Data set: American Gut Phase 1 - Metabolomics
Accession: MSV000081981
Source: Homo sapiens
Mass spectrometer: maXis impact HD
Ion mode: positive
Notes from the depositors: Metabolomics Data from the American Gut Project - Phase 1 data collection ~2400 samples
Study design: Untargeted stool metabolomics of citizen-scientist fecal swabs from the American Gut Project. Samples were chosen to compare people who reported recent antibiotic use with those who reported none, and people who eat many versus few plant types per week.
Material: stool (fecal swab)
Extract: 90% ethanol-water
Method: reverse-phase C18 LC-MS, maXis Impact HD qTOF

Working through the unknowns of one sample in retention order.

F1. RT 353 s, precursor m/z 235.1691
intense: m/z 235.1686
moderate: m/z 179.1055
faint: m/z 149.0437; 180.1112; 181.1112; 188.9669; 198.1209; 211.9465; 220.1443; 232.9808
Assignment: Likely formula C15H22O2 ([M+H]+, ion C15H23O2+). This scan alone may not settle the call.
Annotated peaks: 235.1686 C15H23O2+ (precursor) | 220.1443 C14H20O2+• | 179.1055 C11H15O2+ loss of C4H8

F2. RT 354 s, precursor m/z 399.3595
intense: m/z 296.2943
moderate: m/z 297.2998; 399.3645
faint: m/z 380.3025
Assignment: [M+H]+ of C23H46N2O3; probably pendecamaine, CCCCCCCCCCCCCCCC(=O)NCCC[N+](C)(C)CC(=O)[O-] or a near isomer. Likely class: Carboxylic acids and derivatives.
Candidates for C23H46N2O3 [M+H]+, with the chance of each: 0.80 pendecamaine, CCCCCCCCCCCCCCCC(=O)NCCC[N+](C)(C)CC(=O)[O-] | 0.20 not listed
Annotated peaks: 296.2943 C19H38NO+

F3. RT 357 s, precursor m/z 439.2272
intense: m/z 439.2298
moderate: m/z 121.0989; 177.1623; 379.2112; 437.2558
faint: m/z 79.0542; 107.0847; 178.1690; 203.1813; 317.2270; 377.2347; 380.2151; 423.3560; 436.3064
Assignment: Tentative composition C21H36NaO8+. This scan alone may not settle the call.

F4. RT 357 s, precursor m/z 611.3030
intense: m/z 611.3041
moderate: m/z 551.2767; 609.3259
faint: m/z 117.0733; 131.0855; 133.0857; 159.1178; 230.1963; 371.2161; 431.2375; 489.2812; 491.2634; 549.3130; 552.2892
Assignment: Tentative composition C29H48NaO12+. This scan alone may not settle the call.

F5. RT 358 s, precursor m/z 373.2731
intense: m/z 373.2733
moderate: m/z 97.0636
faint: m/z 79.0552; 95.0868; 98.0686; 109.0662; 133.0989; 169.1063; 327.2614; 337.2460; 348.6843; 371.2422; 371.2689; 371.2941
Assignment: Tentative composition C24H37O3+.

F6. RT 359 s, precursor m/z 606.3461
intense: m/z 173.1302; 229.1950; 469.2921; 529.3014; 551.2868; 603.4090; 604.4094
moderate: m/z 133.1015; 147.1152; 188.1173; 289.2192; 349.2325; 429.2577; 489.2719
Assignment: Tentative composition C29H52NO12+. This scan alone may not settle the call. Much of the strong signal is not assigned to this ion.

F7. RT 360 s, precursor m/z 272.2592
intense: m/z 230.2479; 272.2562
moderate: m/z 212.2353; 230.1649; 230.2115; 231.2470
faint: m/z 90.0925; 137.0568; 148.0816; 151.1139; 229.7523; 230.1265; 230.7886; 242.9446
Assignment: The ion is C16H34NO2+. This scan alone may not settle the call.
Candidates for C16H33NO2 [M+H]+, with the chance of each: 0.11 N-dodecyl-N-(2-hydroxyethyl)acetamide, CCCCCCCCCCCCN(CCO)C(C)=O | 0.89 not listed
Annotated peaks: 272.2562 C16H34NO2+ (precursor) | 230.2479 C14H32NO+ loss of C2H2O | 230.2115 C13H28NO2+ loss of C3H6

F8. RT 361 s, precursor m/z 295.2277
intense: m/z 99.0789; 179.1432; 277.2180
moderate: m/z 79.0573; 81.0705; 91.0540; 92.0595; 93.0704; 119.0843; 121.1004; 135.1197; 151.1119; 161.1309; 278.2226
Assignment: The ion is C18H31O3+. This scan alone may not settle the call.

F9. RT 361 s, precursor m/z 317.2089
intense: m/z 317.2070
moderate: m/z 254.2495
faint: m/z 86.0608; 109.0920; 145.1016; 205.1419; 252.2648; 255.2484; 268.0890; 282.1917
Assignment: By mass alone: 86.0608 C4H8NO+.

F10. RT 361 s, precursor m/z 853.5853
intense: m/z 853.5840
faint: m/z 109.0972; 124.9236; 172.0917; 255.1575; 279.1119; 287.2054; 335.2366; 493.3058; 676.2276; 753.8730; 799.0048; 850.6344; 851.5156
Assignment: Tentative composition C42H86NaO15+. This ion alone may not settle the call.

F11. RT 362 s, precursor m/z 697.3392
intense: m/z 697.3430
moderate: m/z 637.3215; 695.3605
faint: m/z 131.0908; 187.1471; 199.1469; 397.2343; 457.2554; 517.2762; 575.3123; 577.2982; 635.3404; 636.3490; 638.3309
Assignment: Tentative composition C33H54NaO14+. This scan alone may not settle the call.
Annotated peaks: 697.3430 C33H54NaO14+ (precursor) | 638.3309 C33H50O12+• | 636.3490 C32H53NaO11+• | 635.3404 C32H52NaO11+ loss of CH2O3 | 517.2762 C27H42NaO8+ | 457.2554 C25H38NaO6+ | 397.2343 C23H34NaO4+ | 199.1469 C15H19+ | 187.1471 C14H19+

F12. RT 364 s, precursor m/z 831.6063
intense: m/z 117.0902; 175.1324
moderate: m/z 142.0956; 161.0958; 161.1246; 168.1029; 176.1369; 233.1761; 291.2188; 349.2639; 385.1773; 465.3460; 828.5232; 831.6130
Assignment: Likely CC(O)COC(C)COC(C)COC(C)COC(C)COC(C)COC(C)COC(C)COC(C)COC(C)COC(C)COC(C)COC(C)COC(C)CO (C42H86O15, [M+H]+). Likely class: Organooxygen compounds. This scan alone may not settle the call.
Candidates for C42H86O15 [M+H]+, with the chance of each: 0.71 CC(O)COC(C)COC(C)COC(C)COC(C)COC(C)COC(C)COC(C)COC(C)COC(C)COC(C)COC(C)COC(C)COC(C)CO | 0.29 not listed
Annotated peaks: 175.1324 C9H19O3+ | 161.0958 C11H13O+ | 117.0902 C6H13O2+

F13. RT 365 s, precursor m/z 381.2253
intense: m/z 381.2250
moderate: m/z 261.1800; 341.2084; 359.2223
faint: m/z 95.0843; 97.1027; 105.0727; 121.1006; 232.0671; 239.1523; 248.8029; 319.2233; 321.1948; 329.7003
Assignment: Tentative composition C19H34NaO6+. This scan alone may not settle the call.

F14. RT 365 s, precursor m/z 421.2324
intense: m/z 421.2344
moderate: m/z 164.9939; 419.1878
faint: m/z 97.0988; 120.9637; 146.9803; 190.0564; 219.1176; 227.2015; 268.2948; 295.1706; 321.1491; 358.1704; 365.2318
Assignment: Tentative composition C18H39NaO7P+.

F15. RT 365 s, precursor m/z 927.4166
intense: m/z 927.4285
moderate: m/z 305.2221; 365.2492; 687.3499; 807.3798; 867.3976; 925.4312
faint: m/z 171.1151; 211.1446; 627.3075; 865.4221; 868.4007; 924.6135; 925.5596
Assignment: Tentative composition C43H68NaO20+. This scan alone may not settle the call.
Annotated peaks: 927.4285 C43H68NaO20+ (precursor) | 867.3976 C41H64NaO18+ loss of C2H4O2 | 865.4221 C42H66NaO17+ loss of CH2O3 | 627.3075 C24H51O18+
